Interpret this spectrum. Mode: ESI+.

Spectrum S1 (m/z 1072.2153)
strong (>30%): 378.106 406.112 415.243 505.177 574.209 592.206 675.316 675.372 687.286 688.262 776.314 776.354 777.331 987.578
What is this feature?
Likely multiply charged ion. Another ion of the same compound would help confirm this. The spectrum may be mixed. Retention 162 s. Energy setting: 20.

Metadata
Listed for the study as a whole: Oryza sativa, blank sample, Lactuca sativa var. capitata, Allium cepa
Mass spectrometer: Waters Xevo G2 Q-Tof
Sample: tissue: leaf, stem; growth med: soil (promix and vermiculite); cultivar: Hime tougan
Data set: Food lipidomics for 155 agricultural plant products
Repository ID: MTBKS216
